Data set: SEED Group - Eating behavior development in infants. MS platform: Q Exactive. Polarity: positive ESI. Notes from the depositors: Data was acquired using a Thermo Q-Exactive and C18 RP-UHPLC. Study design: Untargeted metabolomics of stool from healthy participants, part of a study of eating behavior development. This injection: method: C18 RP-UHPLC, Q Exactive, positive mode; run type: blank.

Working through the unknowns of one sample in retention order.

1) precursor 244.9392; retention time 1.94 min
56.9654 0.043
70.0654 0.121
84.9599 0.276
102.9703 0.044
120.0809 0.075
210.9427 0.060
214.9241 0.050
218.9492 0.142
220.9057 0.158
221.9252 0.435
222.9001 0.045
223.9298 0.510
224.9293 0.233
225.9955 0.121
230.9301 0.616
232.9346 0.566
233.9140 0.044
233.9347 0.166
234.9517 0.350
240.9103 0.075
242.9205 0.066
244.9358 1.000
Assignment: Reads as inorganic or metal-containing ion.

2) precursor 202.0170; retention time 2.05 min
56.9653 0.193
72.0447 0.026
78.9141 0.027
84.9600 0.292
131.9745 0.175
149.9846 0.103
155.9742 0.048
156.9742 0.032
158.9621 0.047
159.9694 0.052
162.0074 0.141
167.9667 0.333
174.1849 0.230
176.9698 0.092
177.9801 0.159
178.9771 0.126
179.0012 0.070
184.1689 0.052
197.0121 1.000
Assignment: Reads as inorganic or metal-containing ion.

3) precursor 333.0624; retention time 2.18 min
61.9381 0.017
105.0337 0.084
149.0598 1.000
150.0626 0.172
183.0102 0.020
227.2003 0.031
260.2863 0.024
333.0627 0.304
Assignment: Likely Sulfadimethoxine, COc1cc(NS(=O)(=O)c2ccc(N)cc2)nc(OC)n1 (C12H14N4O4S, [M+Na]+). Class: Benzene and substituted derivatives. Another ion of the same compound would help confirm this.

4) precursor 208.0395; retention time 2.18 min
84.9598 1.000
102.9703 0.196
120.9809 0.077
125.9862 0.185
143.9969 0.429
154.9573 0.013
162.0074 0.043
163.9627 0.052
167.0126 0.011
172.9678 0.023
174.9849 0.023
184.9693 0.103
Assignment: Likely calcium adduct ion: CaC7H10N3O2+.

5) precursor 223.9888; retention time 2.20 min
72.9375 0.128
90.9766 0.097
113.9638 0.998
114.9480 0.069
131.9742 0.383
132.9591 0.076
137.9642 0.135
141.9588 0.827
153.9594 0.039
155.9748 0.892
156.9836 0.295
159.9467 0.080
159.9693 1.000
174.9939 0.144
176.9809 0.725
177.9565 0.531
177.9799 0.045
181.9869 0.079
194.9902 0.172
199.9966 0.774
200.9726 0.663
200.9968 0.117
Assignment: Reads as inorganic or metal-containing ion.

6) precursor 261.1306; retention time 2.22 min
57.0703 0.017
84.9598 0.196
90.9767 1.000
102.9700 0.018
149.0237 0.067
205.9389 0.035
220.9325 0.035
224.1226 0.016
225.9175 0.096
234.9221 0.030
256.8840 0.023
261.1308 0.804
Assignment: Reads as inorganic or metal-containing ion.

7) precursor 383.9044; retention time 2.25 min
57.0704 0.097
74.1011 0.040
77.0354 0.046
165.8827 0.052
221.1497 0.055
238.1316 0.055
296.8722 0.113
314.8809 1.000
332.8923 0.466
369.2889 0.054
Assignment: Reads as inorganic or metal-containing ion.

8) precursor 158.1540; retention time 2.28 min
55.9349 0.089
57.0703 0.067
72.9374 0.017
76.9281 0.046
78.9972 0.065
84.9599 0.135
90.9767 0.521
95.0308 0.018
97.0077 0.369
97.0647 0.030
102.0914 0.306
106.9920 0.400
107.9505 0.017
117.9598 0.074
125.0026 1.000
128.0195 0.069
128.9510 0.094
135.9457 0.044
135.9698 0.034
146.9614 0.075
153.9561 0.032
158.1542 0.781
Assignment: Losses from the precursor: C4H8 to 102.0914. Ion formula C9H20NO+; adduct and structure open. This scan alone may not settle the call. Some main peaks are unassigned, so the spectrum may be mixed.

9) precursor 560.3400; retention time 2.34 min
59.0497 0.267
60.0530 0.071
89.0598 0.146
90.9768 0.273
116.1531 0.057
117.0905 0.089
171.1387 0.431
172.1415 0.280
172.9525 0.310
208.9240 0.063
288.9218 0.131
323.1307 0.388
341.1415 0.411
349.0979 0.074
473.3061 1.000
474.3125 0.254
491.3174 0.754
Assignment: No confident formula. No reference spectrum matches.

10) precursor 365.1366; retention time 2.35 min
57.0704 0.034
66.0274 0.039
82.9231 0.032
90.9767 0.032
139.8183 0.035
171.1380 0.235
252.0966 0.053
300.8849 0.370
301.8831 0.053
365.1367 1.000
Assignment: No confident formula. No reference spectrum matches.

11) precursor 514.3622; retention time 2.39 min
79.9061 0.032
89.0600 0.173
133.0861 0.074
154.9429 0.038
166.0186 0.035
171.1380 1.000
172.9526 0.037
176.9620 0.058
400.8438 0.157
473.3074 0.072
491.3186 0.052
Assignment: No confident formula. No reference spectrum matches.

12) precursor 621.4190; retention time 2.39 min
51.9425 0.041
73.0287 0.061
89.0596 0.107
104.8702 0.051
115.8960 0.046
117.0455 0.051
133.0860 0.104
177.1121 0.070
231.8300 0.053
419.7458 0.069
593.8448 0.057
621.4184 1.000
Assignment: Ion formula C30H62NaO11+; adduct and structure open. Another ion of the same compound would help confirm this.

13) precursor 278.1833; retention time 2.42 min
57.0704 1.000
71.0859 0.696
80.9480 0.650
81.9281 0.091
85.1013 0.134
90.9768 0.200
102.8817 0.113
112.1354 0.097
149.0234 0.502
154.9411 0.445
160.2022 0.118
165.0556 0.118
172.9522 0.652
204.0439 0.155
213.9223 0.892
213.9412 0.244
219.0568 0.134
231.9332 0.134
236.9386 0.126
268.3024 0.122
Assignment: Ion formula C17H25O3+; adduct and structure open. What was isolated is the M+1 isotope of that ion.

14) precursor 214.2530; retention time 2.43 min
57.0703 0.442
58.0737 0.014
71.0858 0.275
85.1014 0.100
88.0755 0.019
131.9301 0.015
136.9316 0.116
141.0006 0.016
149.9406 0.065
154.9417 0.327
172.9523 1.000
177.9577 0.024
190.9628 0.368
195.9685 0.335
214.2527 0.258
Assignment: Ion formula C14H32N+; adduct and structure open. Some main peaks are unassigned, so the spectrum may be mixed.

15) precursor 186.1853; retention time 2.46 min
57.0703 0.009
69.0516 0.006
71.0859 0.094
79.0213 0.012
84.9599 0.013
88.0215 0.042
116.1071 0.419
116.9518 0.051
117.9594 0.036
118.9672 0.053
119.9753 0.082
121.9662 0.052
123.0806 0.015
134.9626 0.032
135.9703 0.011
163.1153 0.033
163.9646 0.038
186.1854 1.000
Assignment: Likely formula C11H23NO ([M+H]+, ion C11H24NO+).
Ranked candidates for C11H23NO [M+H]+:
CCC(C)CNC(=O)C(C)C(C)C (in silico): 9%
2,3-dimethyl-N-(3-methylbutyl)butanamide, CC(C)CCNC(=O)C(C)C(C)C: 3%
N-[(2S)-2-methylbutyl]hexanamide, CCCCCC(=O)NCC(C)CC: 3%
something else: 85%

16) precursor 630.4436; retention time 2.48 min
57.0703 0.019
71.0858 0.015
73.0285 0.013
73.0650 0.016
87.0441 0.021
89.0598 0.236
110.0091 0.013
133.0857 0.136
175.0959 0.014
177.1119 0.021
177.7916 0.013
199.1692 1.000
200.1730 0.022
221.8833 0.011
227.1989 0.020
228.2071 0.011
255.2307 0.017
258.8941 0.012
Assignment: Likely CCCCCCCCCC(=O)OCCOCCOCCOCCOCCOCCOCCOCCOCCOCCO (C30H60O12, [M+NH4]+). Class: Fatty Acyls.
Ranked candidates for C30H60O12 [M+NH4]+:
CCCCCCCCCC(=O)OCCOCCOCCOCCOCCOCCOCCOCCOCCOCCO: 74%
something else: 26%

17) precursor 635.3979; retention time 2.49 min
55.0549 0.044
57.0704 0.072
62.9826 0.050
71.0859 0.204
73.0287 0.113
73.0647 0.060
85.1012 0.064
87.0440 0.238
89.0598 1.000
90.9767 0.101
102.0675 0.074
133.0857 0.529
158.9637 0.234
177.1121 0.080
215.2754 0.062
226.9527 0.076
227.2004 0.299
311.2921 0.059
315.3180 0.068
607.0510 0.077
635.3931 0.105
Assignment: [M+Na]+ of C30H60O12; best candidate, uncertain: CCCCCCCCCC(=O)OCCOCCOCCOCCOCCOCCOCCOCCOCCOCCO. Another ion of the same compound would help confirm this.

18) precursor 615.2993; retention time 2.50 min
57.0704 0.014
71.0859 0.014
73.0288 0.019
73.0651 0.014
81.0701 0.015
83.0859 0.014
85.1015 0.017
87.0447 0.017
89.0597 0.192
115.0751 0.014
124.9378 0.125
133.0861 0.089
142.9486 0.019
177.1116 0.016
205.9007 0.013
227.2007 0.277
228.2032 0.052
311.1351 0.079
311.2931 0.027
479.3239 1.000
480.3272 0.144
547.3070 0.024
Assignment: No confident formula. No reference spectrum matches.

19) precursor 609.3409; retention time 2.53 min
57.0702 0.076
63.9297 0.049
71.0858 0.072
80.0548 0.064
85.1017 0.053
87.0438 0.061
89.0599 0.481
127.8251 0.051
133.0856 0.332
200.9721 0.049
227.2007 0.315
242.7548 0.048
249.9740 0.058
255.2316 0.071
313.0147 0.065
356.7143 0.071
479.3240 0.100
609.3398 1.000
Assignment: Candidate ion formulas, none certain: C36H49O8+, score 0.56. Top candidate: [M+H]+ of C36H48O8. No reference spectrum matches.

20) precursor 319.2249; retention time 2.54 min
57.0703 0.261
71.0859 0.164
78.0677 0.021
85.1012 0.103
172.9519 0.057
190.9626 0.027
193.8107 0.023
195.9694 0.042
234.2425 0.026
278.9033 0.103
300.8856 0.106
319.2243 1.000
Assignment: No confident formula. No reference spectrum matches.

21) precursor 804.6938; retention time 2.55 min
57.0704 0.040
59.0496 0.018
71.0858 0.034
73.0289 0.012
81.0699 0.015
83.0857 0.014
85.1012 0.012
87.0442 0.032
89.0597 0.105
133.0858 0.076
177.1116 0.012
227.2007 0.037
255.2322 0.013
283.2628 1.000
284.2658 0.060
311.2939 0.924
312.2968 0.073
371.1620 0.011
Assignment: Likely CCCCCCCCCCCCCCCCCC(=O)OCCOCCOCCOCCOCCOCCOC(=O)CCCCCCCCCCCCCCC or a close isomer (C46H90O9, [M+NH4]+).
Ranked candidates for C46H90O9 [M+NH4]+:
CCCCCCCCCCCCCCCCCC(=O)OCCOCCOCCOCCOCCOCCOC(=O)CCCCCCCCCCCCCCC: 72%
something else: 28%

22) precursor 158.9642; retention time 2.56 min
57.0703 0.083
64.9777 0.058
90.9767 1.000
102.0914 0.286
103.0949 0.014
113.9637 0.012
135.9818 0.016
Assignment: Reads as inorganic or metal-containing ion.
